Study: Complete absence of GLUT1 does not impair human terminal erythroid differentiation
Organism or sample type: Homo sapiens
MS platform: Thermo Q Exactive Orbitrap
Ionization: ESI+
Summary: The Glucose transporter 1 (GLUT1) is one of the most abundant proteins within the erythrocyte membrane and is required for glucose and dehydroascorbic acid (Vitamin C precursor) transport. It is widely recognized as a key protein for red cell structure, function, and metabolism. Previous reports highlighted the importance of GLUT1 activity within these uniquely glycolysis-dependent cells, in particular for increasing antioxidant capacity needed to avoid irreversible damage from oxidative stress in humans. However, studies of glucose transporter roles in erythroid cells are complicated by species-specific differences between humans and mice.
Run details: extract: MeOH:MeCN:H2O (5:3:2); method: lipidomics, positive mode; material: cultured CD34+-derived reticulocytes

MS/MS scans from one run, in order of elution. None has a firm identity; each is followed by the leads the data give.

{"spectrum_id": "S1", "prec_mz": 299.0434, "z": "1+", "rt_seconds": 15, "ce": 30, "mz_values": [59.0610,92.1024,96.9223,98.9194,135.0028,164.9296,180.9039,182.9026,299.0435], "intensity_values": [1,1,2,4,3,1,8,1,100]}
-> Likely inorganic or metal-containing ion. Confidence 0.80.

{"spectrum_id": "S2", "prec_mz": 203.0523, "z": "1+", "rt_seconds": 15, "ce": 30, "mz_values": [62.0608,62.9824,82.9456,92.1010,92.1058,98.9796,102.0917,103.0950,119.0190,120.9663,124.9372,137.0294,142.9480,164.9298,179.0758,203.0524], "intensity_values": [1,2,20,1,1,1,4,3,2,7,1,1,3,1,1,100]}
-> Ion formula probably C6H12NaO6+. A better scan would help confirm this.

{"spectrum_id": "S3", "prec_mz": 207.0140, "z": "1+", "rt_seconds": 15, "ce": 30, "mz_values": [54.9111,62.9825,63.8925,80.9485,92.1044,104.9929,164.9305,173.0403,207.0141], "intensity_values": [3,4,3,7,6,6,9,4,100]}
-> Likely inorganic or metal-containing ion. Confidence 0.65.

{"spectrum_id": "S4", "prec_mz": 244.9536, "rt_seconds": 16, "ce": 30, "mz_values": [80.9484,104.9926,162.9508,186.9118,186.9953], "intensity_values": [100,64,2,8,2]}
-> Likely inorganic or metal-containing ion. Confidence 0.80.

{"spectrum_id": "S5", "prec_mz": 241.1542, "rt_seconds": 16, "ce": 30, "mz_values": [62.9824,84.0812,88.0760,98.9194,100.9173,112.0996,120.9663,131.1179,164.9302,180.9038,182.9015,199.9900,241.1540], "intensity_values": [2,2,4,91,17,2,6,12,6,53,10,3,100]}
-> Composition C12H21N2O3+; not identified further. A better scan would help confirm this. The spectrum may be mixed.

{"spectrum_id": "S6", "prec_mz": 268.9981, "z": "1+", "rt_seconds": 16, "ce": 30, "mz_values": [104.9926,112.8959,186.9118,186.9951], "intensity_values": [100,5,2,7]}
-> Likely salt cluster ion: C6H9O6Na4+. Confidence 0.97.

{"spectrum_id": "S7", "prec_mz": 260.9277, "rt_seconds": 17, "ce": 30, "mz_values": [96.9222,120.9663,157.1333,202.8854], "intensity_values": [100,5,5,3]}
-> Likely inorganic or metal-containing ion. Confidence 0.80. The spectrum may be mixed.

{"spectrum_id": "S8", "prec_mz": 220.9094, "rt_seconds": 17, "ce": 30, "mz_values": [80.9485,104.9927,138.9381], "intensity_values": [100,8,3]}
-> Likely salt cluster ion: C2H3O2Cl2Na4+. Confidence 0.97.
